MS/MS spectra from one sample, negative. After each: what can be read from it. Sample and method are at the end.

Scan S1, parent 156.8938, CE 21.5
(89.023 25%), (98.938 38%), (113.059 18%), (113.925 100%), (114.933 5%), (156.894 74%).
Reads as inorganic or metal-containing ion. The spectrum may be mixed. Retention 34.0 min.

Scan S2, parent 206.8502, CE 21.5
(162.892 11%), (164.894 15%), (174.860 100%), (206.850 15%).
Reads as inorganic or metal-containing ion. Retention 34.0 min.

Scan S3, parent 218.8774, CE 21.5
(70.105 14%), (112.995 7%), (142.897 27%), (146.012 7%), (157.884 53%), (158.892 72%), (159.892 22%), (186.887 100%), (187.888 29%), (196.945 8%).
Reads as inorganic or metal-containing ion. Retention 34.1 min.

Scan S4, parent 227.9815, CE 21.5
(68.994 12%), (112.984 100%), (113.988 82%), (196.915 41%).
Reads as inorganic or metal-containing ion. Retention 34.0 min.

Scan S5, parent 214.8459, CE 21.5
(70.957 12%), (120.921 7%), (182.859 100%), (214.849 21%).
Reads as inorganic or metal-containing ion. The spectrum may be mixed. Retention 34.1 min.

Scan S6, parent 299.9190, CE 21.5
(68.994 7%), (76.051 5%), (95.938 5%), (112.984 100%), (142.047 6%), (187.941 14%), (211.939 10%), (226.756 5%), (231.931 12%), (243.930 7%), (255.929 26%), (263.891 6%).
Reads as inorganic or metal-containing ion. The spectrum may be mixed. Retention 34.1 min.

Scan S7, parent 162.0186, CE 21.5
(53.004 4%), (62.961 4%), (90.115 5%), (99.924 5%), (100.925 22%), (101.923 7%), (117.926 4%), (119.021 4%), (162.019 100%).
Reads as inorganic or metal-containing ion. Retention 34.1 min.

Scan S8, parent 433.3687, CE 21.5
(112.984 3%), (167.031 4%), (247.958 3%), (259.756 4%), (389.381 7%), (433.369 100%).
Composition C28H49O3-; not identified further. A better scan would help confirm this. Retention 34.1 min.

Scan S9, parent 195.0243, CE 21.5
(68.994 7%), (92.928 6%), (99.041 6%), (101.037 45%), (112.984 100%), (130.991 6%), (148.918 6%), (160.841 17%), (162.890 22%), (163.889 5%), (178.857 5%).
Reads as inorganic or metal-containing ion. The spectrum may be mixed. Retention 34.1 min.

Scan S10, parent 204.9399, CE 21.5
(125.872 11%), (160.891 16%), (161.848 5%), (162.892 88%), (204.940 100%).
Reads as inorganic or metal-containing ion. Retention 34.1 min.

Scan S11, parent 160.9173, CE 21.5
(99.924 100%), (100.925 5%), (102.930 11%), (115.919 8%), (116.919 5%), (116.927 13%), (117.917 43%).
Reads as inorganic or metal-containing ion. The spectrum may be mixed. Retention 34.1 min.

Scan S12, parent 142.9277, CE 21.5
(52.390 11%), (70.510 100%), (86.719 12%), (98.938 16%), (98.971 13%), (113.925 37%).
Reads as inorganic or metal-containing ion. A better scan would help confirm this. The spectrum may be mixed. Retention 34.1 min.

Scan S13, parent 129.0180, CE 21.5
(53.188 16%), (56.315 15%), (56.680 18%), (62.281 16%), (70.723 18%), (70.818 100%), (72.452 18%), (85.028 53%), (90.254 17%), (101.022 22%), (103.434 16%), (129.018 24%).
Likely formula C5H6O4 ([M-H]-, ion C5H5O4-). Some main peaks are unassigned, so the spectrum may be mixed. The spectrum may be mixed. Retention 34.1 min.

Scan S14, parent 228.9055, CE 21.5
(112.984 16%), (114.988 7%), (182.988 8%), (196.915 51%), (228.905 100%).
Reads as inorganic or metal-containing ion. Retention 34.1 min.

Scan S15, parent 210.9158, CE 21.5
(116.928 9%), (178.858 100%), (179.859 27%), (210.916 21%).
Reads as inorganic or metal-containing ion. The spectrum may be mixed. Retention 34.0 min.

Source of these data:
Source: Solanum lycopersicum
Instrument: Thermo Q Exactive Plus Orbitrap
Method: C30 reversed phase, negative mode
Material: roots
Strain: Moneymaker
Treatment: hypoxia (48 h waterlogging)
Extract: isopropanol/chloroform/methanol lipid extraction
Title: Hypoxia-driven dynamics of tomato root lipidome
Accession: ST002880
